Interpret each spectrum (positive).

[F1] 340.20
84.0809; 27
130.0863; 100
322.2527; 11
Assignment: Fragments with one fitting formula: 130.0863 C6H12NO2+, 84.0809 C5H10N+. Often a marker: 84.0809 (lysine or pipecolate immonium); isomers are possible. Retention time: 8.9 min.

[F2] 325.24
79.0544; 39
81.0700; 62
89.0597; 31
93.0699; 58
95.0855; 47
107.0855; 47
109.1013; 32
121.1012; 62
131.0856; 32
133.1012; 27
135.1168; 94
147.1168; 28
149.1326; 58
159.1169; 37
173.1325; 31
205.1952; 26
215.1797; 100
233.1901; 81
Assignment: Fragments with one fitting formula: 149.1326 C11H17+, 147.1168 C11H15+, 135.1168 C10H15+, 133.1012 C10H13+, 121.1012 C9H13+, 109.1013 C8H13+, 107.0855 C8H11+, 95.0855 C7H11+, 93.0699 C7H9+, 89.0597 C4H9O2+, 81.0700 C6H9+, 79.0544 C6H7+. Often a marker: 89.0597 (polyethylene glycol unit); isomers are possible. Retention time: 9.5 min.

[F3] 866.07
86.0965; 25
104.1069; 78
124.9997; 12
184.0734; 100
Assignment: Fragments with one fitting formula: 104.1069 C5H14NO+, 86.0965 C5H12N+. Often a marker: 104.1069 (choline); isomers are possible. Retention time: 10.2 min.

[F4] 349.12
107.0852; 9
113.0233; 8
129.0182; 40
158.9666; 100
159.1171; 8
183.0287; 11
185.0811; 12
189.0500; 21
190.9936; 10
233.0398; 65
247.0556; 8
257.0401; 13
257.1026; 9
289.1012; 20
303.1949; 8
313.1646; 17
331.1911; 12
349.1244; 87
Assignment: Fragments with one fitting formula: 159.1171 C12H15+, 113.0233 C5H5O3+, 107.0852 C8H11+. Retention time: 8.6 min.

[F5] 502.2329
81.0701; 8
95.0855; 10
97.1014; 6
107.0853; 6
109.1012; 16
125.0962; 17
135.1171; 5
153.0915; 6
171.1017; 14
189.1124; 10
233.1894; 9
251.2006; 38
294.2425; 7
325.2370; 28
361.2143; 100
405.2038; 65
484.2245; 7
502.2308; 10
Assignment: Fragments with one fitting formula: 171.1017 C9H15O3+, 153.0915 C9H13O2+, 135.1171 C10H15+, 125.0962 C8H13O+, 109.1012 C8H13+, 107.0853 C8H11+, 97.1014 C7H13+, 95.0855 C7H11+, 81.0701 C6H9+. Retention time: 9.0 min.

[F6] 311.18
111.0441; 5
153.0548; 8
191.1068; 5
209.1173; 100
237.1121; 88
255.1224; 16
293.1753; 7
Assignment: Fragments with one fitting formula: 111.0441 C6H7O2+. Retention time: 9.3 min.

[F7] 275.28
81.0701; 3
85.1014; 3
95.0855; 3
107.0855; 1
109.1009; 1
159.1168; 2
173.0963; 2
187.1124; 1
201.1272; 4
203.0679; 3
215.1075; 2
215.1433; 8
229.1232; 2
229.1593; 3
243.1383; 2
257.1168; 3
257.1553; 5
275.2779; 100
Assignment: No confident match or formula. Retention time: 8.9 min.

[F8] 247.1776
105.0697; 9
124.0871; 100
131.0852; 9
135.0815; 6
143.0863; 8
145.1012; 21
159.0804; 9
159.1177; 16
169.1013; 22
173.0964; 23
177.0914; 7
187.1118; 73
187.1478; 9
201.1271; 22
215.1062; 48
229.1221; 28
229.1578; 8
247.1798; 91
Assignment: Unassigned. Retention time: 8.6 min.

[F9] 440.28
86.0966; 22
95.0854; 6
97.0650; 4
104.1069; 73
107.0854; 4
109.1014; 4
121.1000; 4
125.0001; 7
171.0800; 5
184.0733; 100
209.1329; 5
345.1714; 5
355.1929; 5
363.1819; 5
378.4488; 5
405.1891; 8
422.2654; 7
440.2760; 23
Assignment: Fragments with one fitting formula: 104.1069 C5H14NO+, 95.0854 C7H11+, 86.0966 C5H12N+. Often a marker: 104.1069 (choline); isomers are possible. Retention time: 8.9 min.

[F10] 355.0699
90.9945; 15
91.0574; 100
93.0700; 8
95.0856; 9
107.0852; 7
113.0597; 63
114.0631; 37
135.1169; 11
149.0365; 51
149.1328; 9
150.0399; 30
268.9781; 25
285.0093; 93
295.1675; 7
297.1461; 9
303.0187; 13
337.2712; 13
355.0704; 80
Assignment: Fragments with one fitting formula: 149.1328 C11H17+, 135.1169 C10H15+, 113.0597 C6H9O2+, 107.0852 C8H11+, 95.0856 C7H11+, 93.0700 C7H9+. Retention time: 9.7 min.

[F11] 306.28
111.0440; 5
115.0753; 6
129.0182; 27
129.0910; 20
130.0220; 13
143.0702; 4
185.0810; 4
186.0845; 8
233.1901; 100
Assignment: No confident match or formula. Retention time: 9.0 min.

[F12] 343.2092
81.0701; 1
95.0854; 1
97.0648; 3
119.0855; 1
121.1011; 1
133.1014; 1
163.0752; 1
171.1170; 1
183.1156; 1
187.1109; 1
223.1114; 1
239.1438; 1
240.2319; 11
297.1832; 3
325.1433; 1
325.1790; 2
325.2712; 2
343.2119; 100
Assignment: Fragments with one fitting formula: 171.1170 C13H15+, 133.1014 C10H13+, 121.1011 C9H13+, 119.0855 C9H11+, 97.0648 C6H9O+, 95.0854 C7H11+, 81.0701 C6H9+. Retention time: 8.8 min.

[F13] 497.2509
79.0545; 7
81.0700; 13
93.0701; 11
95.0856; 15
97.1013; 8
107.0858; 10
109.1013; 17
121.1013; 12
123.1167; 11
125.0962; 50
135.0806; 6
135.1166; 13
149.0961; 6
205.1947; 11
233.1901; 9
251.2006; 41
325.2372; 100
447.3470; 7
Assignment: Fragments with one fitting formula: 149.0961 C10H13O+, 135.1166 C10H15+, 135.0806 C9H11O+, 125.0962 C8H13O+, 123.1167 C9H15+, 121.1013 C9H13+, 109.1013 C8H13+, 107.0858 C8H11+, 97.1013 C7H13+, 95.0856 C7H11+, 93.0701 C7H9+, 81.0700 C6H9+, 79.0545 C6H7+. Retention time: 8.3 min.

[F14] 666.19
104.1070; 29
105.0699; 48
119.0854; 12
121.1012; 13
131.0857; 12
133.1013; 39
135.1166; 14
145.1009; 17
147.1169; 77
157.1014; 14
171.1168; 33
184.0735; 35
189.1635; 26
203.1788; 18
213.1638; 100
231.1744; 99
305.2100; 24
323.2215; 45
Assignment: Fragments with one fitting formula: 171.1168 C13H15+, 157.1014 C12H13+, 147.1169 C11H15+, 145.1009 C11H13+, 135.1166 C10H15+, 133.1013 C10H13+, 131.0857 C10H11+, 121.1012 C9H13+, 119.0854 C9H11+, 105.0699 C8H9+, 104.1070 C5H14NO+. Often a marker: 104.1070 (choline); isomers are possible. Retention time: 9.9 min.

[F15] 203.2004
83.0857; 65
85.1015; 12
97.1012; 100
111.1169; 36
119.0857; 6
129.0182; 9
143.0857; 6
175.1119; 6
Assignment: Fragments with one fitting formula: 85.1015 C6H13+. Retention time: 8.5 min.

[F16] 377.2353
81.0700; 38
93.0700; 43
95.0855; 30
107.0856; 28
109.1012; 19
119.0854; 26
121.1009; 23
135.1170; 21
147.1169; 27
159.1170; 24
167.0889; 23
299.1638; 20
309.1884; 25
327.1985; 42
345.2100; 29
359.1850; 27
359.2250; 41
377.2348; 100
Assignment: Fragments with one fitting formula: 159.1170 C12H15+, 147.1169 C11H15+, 135.1170 C10H15+, 121.1009 C9H13+, 119.0854 C9H11+, 109.1012 C8H13+, 107.0856 C8H11+, 95.0855 C7H11+, 93.0700 C7H9+, 81.0700 C6H9+. Retention time: 8.5 min.

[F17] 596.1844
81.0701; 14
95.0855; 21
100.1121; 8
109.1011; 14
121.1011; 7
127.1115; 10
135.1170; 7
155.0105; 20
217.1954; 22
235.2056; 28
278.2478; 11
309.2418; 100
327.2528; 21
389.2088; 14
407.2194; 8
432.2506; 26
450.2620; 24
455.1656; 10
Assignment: Fragments with one fitting formula: 135.1170 C10H15+, 121.1011 C9H13+, 109.1011 C8H13+, 100.1121 C6H14N+, 95.0855 C7H11+, 81.0701 C6H9+. Retention time: 9.2 min.

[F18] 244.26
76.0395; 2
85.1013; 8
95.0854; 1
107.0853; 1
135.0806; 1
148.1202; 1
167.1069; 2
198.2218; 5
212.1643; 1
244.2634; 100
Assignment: No confident match or formula. Retention time: 8.8 min.

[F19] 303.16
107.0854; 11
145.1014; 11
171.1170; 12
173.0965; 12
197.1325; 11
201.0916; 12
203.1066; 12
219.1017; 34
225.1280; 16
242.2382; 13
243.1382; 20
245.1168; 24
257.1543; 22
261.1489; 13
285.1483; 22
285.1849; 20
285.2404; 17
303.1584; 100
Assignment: Fragments with one fitting formula: 171.1170 C13H15+, 145.1014 C11H13+, 107.0854 C8H11+. Retention time: 8.8 min.

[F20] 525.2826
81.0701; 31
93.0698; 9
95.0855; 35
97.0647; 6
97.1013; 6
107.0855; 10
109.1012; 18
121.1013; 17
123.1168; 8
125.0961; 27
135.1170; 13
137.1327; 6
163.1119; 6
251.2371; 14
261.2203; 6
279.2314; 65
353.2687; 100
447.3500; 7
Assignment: Fragments with one fitting formula: 163.1119 C11H15O+, 137.1327 C10H17+, 135.1170 C10H15+, 125.0961 C8H13O+, 123.1168 C9H15+, 121.1013 C9H13+, 109.1012 C8H13+, 107.0855 C8H11+, 97.1013 C7H13+, 97.0647 C6H9O+, 95.0855 C7H11+, 93.0698 C7H9+, 81.0701 C6H9+. Retention time: 9.3 min.

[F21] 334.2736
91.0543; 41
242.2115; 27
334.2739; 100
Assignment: Fragments with one fitting formula: 91.0543 C7H7+. Often a marker: 91.0543 (benzyl or tropylium); isomers are possible. Retention time: 8.3 min.

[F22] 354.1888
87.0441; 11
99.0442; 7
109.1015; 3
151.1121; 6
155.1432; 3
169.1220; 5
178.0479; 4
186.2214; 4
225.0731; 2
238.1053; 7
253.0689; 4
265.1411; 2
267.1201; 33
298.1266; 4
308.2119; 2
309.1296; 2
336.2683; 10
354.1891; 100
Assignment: Fragments with one fitting formula: 155.1432 C10H19O+, 151.1121 C10H15O+, 109.1015 C8H13+, 99.0442 C5H7O2+, 87.0441 C4H7O2+. Retention time: 9.0 min.

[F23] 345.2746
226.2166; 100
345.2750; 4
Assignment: Unassigned. Retention time: 8.4 min.

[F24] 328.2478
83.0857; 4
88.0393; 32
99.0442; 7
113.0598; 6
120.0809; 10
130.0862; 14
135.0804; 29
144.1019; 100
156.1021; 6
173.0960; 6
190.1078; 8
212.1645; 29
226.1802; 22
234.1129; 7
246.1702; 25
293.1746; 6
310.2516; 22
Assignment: Fragments with one fitting formula: 156.1021 C8H14NO2+, 144.1019 C7H14NO2+, 130.0862 C6H12NO2+, 120.0809 C8H10N+, 113.0598 C6H9O2+, 99.0442 C5H7O2+, 88.0393 C3H6NO2+. Retention time: 8.2 min.

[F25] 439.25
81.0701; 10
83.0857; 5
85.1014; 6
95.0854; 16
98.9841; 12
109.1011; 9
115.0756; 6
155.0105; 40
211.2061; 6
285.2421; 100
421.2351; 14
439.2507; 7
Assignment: Fragments with one fitting formula: 115.0756 C6H11O2+, 109.1011 C8H13+, 95.0854 C7H11+, 85.1014 C6H13+, 81.0701 C6H9+. Retention time: 10.0 min.

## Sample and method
Source given for the study: environmental samples
Mass spectrometer: Q Exactive
Preparation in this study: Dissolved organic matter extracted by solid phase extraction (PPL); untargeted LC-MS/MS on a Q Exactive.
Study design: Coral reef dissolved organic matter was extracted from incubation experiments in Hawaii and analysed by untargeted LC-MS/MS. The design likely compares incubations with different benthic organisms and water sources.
Extract: solid phase extraction PPL
Material: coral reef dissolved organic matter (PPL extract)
Setting: coral reef incubation experiment
Dataset: Coral reef DOM - REACTOME Hawaii 2017
MassIVE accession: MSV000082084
